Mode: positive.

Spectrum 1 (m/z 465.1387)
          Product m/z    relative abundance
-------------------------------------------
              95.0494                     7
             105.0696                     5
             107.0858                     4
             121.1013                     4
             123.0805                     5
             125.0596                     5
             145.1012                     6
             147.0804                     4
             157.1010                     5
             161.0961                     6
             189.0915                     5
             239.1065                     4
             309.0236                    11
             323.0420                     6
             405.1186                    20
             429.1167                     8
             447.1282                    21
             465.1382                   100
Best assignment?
Tentative formulas, best first: C21H22N4NaO7+ (score 0.08, explains 100%). Neutral losses: H2O to 447.1282, 2 H2O to 429.1167, C2H4O2 to 405.1186. Fragments with one fitting formula: 157.1010 C12H13+, 145.1012 C11H13+, 125.0596 C7H9O2+, 123.0805 C8H11O+, 121.1013 C9H13+, 107.0858 C8H11+, 105.0696 C8H9+, 95.0494 C6H7O+. Observed at 7.4 min.

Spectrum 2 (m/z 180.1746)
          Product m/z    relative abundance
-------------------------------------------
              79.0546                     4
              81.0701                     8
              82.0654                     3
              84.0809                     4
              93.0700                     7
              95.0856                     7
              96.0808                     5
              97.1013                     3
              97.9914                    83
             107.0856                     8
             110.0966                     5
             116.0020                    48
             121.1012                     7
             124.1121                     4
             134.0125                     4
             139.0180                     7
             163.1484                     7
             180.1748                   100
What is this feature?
The ion is C12H22N+. A better scan would help confirm this. Much of the strong signal is not assigned to this ion. Observed at 7.4 min.

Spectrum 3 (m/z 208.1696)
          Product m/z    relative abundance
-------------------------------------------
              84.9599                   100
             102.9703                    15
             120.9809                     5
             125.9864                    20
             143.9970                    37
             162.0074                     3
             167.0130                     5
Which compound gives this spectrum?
The ion is C13H22NO+. This ion alone may not settle the call. Much of the strong signal is not assigned to this ion. Observed at 7.4 min.

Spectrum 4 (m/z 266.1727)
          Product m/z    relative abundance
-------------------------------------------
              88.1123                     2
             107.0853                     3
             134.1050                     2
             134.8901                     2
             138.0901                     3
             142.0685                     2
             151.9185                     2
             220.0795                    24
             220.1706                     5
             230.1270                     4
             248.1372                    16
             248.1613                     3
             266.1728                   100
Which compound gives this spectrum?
The ion is C13H25NNaO3+. This ion alone may not settle the call. Observed at 7.5 min.

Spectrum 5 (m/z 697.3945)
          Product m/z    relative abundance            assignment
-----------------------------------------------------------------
              93.0699                    17               C7H9+
              95.0858                    30              C7H11+
              97.0648                    49              C6H9O+
             105.0699                    15               C8H9+
             107.0854                    22              C8H11+
             109.1013                    20              C8H13+
             111.0805                    22             C7H11O+
             113.0960                    45             C7H13O+
             119.0856                    24              C9H11+
             121.1012                    18              C9H13+
             133.1012                    33             C10H13+
             135.1169                    19             C10H15+
             137.0961                    41             C9H13O+
             145.1013                    20             C11H13+
             149.0965                    20            C10H13O+
             153.0911                    15            C9H13O2+
             155.1067                   100            C9H15O2+
             161.0960                    22            C11H13O+
What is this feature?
Tentative composition C40H57O10+. Observed at 6.8 min.

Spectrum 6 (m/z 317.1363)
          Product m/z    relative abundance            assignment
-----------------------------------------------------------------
             119.0858                     4 C9H11+ (C7H11NaO5 lost)
             133.1014                     4 C10H13+ (C6H9NaO5 lost)
             145.1014                     4 C11H13+ (C5H9NaO5 lost)
             157.1015                     5 C12H13+ (C4H9NaO5 lost)
             169.1013                     4 C13H13+ (C3H9NaO5 lost)
             171.1175                     4 C13H15+ (C3H7NaO5 lost)
             183.1172                     5 C14H15+ (C2H7NaO5 lost)
             211.1486                     5
             225.1646                     4
             229.1230                     4 C15H17O2+ (CH5NaO3 lost)
             253.1613                     5
             257.1540                     4
             271.1339                     5
             271.1699                    11
             281.1544                     7
             299.1297                     7
             299.1649                    11
             317.1371                   100           precursor
Annotation?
Ion C16H22NaO5+, likely [M+Na]+ of C16H22O5; structure open. A better scan would help confirm this. Observed at 7.5 min.

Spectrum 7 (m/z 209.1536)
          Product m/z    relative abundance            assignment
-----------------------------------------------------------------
              79.0544                    17 C6H7+ (C7H14O2 lost)
              81.0701                    52 C6H9+ (C7H12O2 lost)
              84.9599                   100
              85.9632                    12
              91.0542                    11 C7H7+ (C6H14O2 lost)
              93.0701                    31 C7H9+ (C6H12O2 lost)
              95.0856                    45 C7H11+ (C6H10O2 lost)
             102.9703                    16
             107.0858                    30 C8H11+ (C5H10O2 lost)
             121.1012                    13 C9H13+ (C4H8O2 lost)
             125.9863                    12
             131.0858                    27 C10H11+ (C3H10O2 lost)
             143.9969                    27
             145.0010                    12
             149.1329                    15 C11H17+ (C2H4O2 lost)
             173.1326                    41 C13H17+ (2 H2O lost)
             191.1437                    14 C13H19O+ (H2O lost)
             209.1534                    34           precursor
Best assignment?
The ion is C13H21O2+. Observed at 7.4 min.

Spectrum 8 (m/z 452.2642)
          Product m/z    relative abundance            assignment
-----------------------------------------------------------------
              84.0449                    13             C4H6NO+
             102.0554                    15            C4H8NO2+
             105.0701                     7               C8H9+
             107.0861                     8              C8H11+
             109.0648                     7              C7H9O+
             119.0859                     8              C9H11+
             123.0811                     7             C8H11O+
             142.0868                     9           C7H12NO2+
             171.1174                     8             C13H15+
             173.0972                     8            C12H13O+
             234.1493                     7          C14H20NO2+
             371.1874                    14
             389.1991                     7
             399.2200                     8
             417.1910                    14
             417.2353                     8
             434.2547                   100 C24H36NO6+ (H2O lost)
             452.2663                    49           precursor
Which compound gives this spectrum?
Ion C24H38NO7+, likely [M+H]+ of C24H37NO7; structure open. Observed at 7.2 min.
Structure candidates for C24H37NO7 [M+H]+, most likely first: CCN1CC2(COC)CCC(O)C34C5CC6C(=O)C5C(O)(CC6OC)C(O)(C(OC)C23)C14: 0.10; none of these: 0.90

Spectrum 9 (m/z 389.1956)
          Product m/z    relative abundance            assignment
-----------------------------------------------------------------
              95.0858                    13              C7H11+
             107.0859                    13              C8H11+
             109.0650                    14              C7H9O+
             119.0858                    13              C9H11+
             143.0859                    11             C11H11+
             157.1012                    12             C12H13+
             159.0803                    12            C11H11O+
             161.0967                    13            C11H13O+
             171.1171                    13             C13H15+
             173.0966                    13            C12H13O+
             195.1169                    12 C15H15+ (C7H14O6 lost)
             265.1593                    11 C19H21O+ (C3H8O5 lost)
             283.1685                    11 C19H23O2+ (C3H6O4 lost)
             325.1803                    26 C21H25O3+ (CH2O2 + H2O lost)
             343.1901                    16 C21H27O4+ (CH2O2 lost)
             353.1755                    25 C22H25O4+ (2 H2O lost)
             371.1873                    29
             389.1951                   100           precursor
What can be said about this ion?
The ion is C22H29O6+. Observed at 7.4 min.

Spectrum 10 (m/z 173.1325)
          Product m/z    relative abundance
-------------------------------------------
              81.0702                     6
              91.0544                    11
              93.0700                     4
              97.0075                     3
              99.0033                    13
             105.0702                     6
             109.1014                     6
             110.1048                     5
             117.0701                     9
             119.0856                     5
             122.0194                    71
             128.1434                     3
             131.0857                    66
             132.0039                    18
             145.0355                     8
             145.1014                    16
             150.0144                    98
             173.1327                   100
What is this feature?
The ion is C13H17+. Observed at 7.4 min.

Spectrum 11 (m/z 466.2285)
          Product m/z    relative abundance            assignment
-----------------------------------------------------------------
              87.0442                    64             C4H7O2+
             105.0549                     9             C4H9O3+
             119.0862                     4              C9H11+
             121.1014                     4              C9H13+
             123.0809                     5             C8H11O+
             149.0961                     4            C10H13O+
             155.0704                   100            C8H11O3+
             159.0805                     3
             173.0812                    30            C8H13O4+
             173.0953                     4
             191.0911                    17            C8H15O5+
             241.1066                     7           C12H17O5+
             259.1177                    22           C12H19O6+
             277.1286                    11 C12H21O7+ (C8H15NO4 lost)
             345.1562                     4
             367.1893                     4
             389.1931                     4
             431.2073                     8
Which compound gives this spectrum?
Likely CC(O)CC(=O)OC(C)CC(=O)OC(C)CC(=O)OC(C)CC(=O)OC(C)CC(=O)O (C20H32O11, [M+NH4]+). Class: Carboxylic acids and derivatives. Observed at 7.3 min.
Structure candidates for C20H32O11 [M+NH4]+, most likely first: CC(O)CC(=O)OC(C)CC(=O)OC(C)CC(=O)OC(C)CC(=O)OC(C)CC(=O)O: 0.71; none of these: 0.29

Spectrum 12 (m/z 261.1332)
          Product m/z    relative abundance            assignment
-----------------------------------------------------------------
              99.0076                   100 C4H3O3+ (C8H18O3 lost)
             107.0858                     7 C8H11+ (C4H10O6 lost)
             117.0181                    60 C4H5O4+ (C8H16O2 lost)
             145.1015                    10 C11H13+ (CH8O6 lost)
             157.0495                    24 C7H9O4+ (C5H12O2 lost)
             157.1021                     8
             159.0806                    12 C11H11O+ (CH10O5 lost)
             159.1168                     9
             173.0971                     8
             173.1327                    10
             187.1112                     7
             189.0761                    24 C8H13O5+ (C4H8O lost)
             201.0920                     7
             201.1264                    11
             206.0703                     7
             215.1054                     8
             215.1438                    13
             243.1376                    10
Which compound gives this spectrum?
Ion C12H21O6+, likely [M+H]+ of C12H20O6; structure open. Observed at 6.8 min.

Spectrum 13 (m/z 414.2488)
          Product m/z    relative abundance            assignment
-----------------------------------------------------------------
              83.0494                    41              C5H7O+
              95.0492                    44              C6H7O+
              95.0856                    34              C7H11+
              97.0649                    25              C6H9O+
             107.0856                    20              C8H11+
             109.0649                    34              C7H9O+
             121.1012                    22              C9H13+
             123.0806                    20             C8H11O+
             125.0598                    54             C7H9O2+
             137.0962                    30             C9H13O+
             139.1119                    27             C9H15O+
             140.1071                    18            C8H14NO+
             143.0704                    55            C7H11O3+
             165.0912                    85           C10H13O2+
             183.1018                   100           C10H15O3+
             201.1121                    31           C10H17O4+
             214.1442                    28          C11H20NO3+
             285.1852                    18 C19H25O2+ (C2H11NO5 lost)
Best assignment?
Ion C21H36NO7+, likely [M+H]+ of C21H35NO7; structure open. Observed at 7.0 min.

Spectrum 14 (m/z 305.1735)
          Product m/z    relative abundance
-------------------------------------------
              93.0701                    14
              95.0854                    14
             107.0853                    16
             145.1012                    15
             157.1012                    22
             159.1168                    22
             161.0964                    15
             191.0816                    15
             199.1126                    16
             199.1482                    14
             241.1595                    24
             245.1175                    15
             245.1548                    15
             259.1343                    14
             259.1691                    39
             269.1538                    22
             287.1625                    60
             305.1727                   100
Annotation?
Neutral losses: H2O to 287.1625, CH2O2 to 259.1691, C6H10O4 to 159.1168. Fragments with one fitting formula: 159.1168 C12H15+, 157.1012 C12H13+, 145.1012 C11H13+, 107.0853 C8H11+, 95.0854 C7H11+, 93.0701 C7H9+. Observed at 7.7 min.

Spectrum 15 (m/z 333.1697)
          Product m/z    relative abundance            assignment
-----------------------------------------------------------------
             105.0700                    15               C8H9+
             119.0859                    23              C9H11+
             121.0647                    55              C8H9O+
             135.0806                    17 C9H11O+ (C10H14O4 lost)
             143.0857                    16 C11H11+ (C8H14O5 lost)
             157.1015                    18 C12H13+ (C7H12O5 lost)
             159.1171                    15 C12H15+ (C7H10O5 lost)
             171.1170                    24 C13H15+ (C6H10O5 lost)
             185.1326                    15 C14H17+ (C5H8O5 lost)
             199.1117                    19 C14H15O+ (C5H10O4 lost)
             213.1275                    15 C15H17O+ (C4H8O4 lost)
             241.1340                    23
             269.1540                    25 C18H21O2+ (CH2O2 + H2O lost)
             287.1395                    27
             287.1661                    31
             297.1488                    20 C19H21O3+ (2 H2O lost)
             315.1609                    25
             333.1702                   100           precursor
Which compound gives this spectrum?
Ion C19H25O5+, likely [M+H]+ of C19H24O5; structure open. Observed at 6.7 min.

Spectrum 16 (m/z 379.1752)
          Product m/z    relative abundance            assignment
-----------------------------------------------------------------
             121.1015                    20              C9H13+
             123.0803                    18             C8H11O+
             146.0600                    60
             159.1171                    16             C12H15+
             171.1174                    20             C13H15+
             173.0960                    18            C12H13O+
             175.1118                    17            C12H15O+
             200.1069                    60
             227.1431                    17 C16H19O+ (C4H8O6 lost)
             255.1380                    17 C17H19O2+ (C3H8O5 lost)
             297.1494                    16 C19H21O3+ (CH6O4 lost)
             315.1590                    22 C19H23O4+ (CH2O2 + H2O lost)
             333.1605                   100
             343.1547                    18 C20H23O5+ (2 H2O lost)
             343.1913                    22
             361.1621                    31
             361.2027                    22
             379.1716                    48           precursor
Identity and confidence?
Ion C20H27O7+, likely [M+H]+ of C20H26O7; structure open. Observed at 6.9 min.

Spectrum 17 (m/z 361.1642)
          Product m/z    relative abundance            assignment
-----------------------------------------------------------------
             107.0855                    20              C8H11+
             157.1012                    17             C12H13+
             159.1171                    19             C12H15+
             171.1170                    25 C13H15+ (C7H10O6 lost)
             185.1329                    20 C14H17+ (C6H8O6 lost)
             209.1327                    22 C16H17+ (C4H8O6 lost)
             213.1281                    18 C15H17O+ (C5H8O5 lost)
             251.1425                    17 C18H19O+ (C2H6O5 lost)
             269.1540                    22 C18H21O2+ (C2H4O4 lost)
             283.1696                    19 C19H23O2+ (CH2O4 lost)
             297.1488                    30 C19H21O3+ (CH2O2 + H2O lost)
             297.1856                    32
             315.1593                    33 C19H23O4+ (CH2O2 lost)
             315.1959                    24
             325.1793                    22
             343.1562                    45
             343.1870                    41
             361.1635                   100           precursor
What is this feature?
Ion C20H25O6+, likely [M+H]+ of C20H24O6; structure open. Observed at 7.4 min.

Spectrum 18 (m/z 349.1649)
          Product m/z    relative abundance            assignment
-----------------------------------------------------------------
             107.0856                    42              C8H11+
             135.0806                    60             C9H11O+
             145.1015                    27             C11H13+
             157.1017                    29 C12H13+ (C7H12O6 lost)
             159.1173                    27 C12H15+ (C7H10O6 lost)
             161.0965                    27 C11H13O+ (C8H12O5 lost)
             163.0752                    31 C10H11O2+ (C9H14O4 lost)
             207.1012                    35 C12H15O3+ (C7H10O3 lost)
             227.1438                    30 C16H19O+ (C3H6O5 lost)
             245.1537                    28 C16H21O2+ (C3H4O4 lost)
             285.1489                    32 C18H21O3+ (CH2O2 + H2O lost)
             285.1851                    47
             303.1599                    31 C18H23O4+ (CH2O2 lost)
             303.1957                    26
             313.1801                    41
             331.1543                    53 C19H23O5+ (H2O lost)
             331.1914                   100
             349.1610                    40           precursor
Which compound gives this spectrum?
The ion is C19H25O6+. Observed at 7.1 min.

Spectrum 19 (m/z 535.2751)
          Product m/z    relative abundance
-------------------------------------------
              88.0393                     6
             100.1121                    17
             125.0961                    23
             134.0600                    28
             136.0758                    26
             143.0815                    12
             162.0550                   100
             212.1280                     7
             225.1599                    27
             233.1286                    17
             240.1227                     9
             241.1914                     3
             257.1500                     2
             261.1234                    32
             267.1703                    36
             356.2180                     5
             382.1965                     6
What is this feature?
Fragments with one fitting formula: 143.0815 C6H11N2O2+, 136.0758 C8H10NO+, 125.0961 C8H13O+, 100.1121 C6H14N+, 88.0393 C3H6NO2+. Commonly read as 136.0758 (tyrosine immonium), though other structures fit. Observed at 6.8 min.

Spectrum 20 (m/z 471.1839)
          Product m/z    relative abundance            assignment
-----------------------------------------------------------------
              97.0649                     6              C6H9O+
              99.0445                     5             C5H7O2+
             107.0857                     5              C8H11+
             111.0804                     6             C7H11O+
             131.0855                     5             C10H11+
             143.0863                     5             C11H11+
             145.1012                     5             C11H13+
             147.0804                     5            C10H11O+
             161.0975                     5
             163.1107                     6
             169.1006                     5             C13H13+
             195.0627                    25          C8H12NaO4+
             213.0738                    14          C8H14NaO5+
             281.1002                    37 C12H18NaO6+ (C8H14O5 lost)
             299.1105                    23 C12H20NaO7+ (C8H12O4 lost)
             367.1361                    23 C16H24NaO8+ (C4H8O3 lost)
             385.1481                    14 C16H26NaO9+ (C4H6O2 lost)
             471.1825                   100           precursor
Which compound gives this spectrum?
[M+Na]+ of C20H32O11; best candidate, uncertain: CC(O)CC(=O)OC(C)CC(=O)OC(C)CC(=O)OC(C)CC(=O)OC(C)CC(=O)O. Class: Carboxylic acids and derivatives. Observed at 7.3 min.
Structure candidates for C20H32O11 [M+Na]+, most likely first: CC(O)CC(=O)OC(C)CC(=O)OC(C)CC(=O)OC(C)CC(=O)OC(C)CC(=O)O: 0.59; none of these: 0.41

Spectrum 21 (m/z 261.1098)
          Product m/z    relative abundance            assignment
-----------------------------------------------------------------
             119.0859                     5 C9H11+ (C4H7NaO4 lost)
             121.1013                     4 C9H13+ (C4H5NaO4 lost)
             131.0858                     4 C10H11+ (C3H7NaO4 lost)
             143.0860                     4 C11H11+ (C2H7NaO4 lost)
             145.1012                     7 C11H13+ (C2H5NaO4 lost)
             159.0807                     5 C11H11O+ (C2H7NaO3 lost)
             159.1166                     6 C12H15+ (CH3NaO4 lost)
             173.0961                     6 C12H13O+ (CH5NaO3 lost)
             173.1322                     7
             185.0950                     4
             187.1115                     7 C13H15O+ (H3NaO3 lost)
             187.1483                     5
             201.0910                     5 C13H13O2+ (H5NaO2 lost)
             201.1273                     9
             215.1068                     9
             215.1424                    11
             243.1373                    11
             261.1099                   100           precursor
What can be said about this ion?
Ion C13H18NaO4+, likely [M+Na]+ of C13H18O4; structure open. Observed at 7.6 min.

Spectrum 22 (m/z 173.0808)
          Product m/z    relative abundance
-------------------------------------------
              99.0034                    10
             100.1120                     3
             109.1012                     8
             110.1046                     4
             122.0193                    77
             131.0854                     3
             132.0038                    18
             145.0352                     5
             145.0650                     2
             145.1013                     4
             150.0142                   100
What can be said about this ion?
Tentative composition C8H13O4+. This ion alone may not settle the call. Much of the strong signal is not assigned to this ion. Observed at 6.7 min.

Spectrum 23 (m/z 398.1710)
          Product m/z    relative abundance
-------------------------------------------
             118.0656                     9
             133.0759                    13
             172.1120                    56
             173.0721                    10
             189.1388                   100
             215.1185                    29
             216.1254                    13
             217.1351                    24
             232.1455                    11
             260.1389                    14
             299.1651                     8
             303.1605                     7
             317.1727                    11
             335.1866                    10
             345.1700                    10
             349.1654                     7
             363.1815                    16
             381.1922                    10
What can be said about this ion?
Fragments with one fitting formula: 172.1120 C12H14N+, 133.0759 C8H9N2+, 118.0656 C8H8N+. Observed at 7.2 min.

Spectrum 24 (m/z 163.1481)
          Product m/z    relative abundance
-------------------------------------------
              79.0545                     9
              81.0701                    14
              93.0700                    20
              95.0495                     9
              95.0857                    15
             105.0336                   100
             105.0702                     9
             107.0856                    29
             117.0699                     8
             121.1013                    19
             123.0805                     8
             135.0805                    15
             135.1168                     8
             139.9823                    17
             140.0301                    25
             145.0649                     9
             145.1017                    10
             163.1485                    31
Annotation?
Tentative composition C12H19+. Possibly formed in the source. Observed at 7.4 min.

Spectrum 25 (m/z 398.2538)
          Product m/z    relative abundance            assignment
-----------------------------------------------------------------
             133.1015                    10             C10H13+
             135.0807                    10             C9H11O+
             187.1115                    11            C13H15O+
             205.1229                    15 C13H17O2+ (C8H19NO4 lost)
             233.1178                    13
             257.1546                    13
             299.1646                    13 C19H23O3+ (C2H13NO3 lost)
             303.1601                    10 C18H23O4+ (C3H13NO2 lost)
             317.1751                    16 C19H25O4+ (C2H11NO2 lost)
             321.1707                    11 C18H25O5+ (C3H11NO lost)
             331.1560                    10
             335.1856                    69 C19H27O5+ (C2H9NO lost)
             345.1718                    22
             357.1298                    10
             357.1695                    15
             363.1802                    33
             381.1926                    18
             398.2546                   100           precursor
What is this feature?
Tentative composition C21H36NO6+. Observed at 7.4 min.

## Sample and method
Source given for the study: environmental samples
Mass spectrometer: Q Exactive
Extract: solid phase extraction (PPL), methanol
Material: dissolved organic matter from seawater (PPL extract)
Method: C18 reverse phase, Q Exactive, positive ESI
Setting: oxycline
Study: Lab ETNP 2017 and 2018
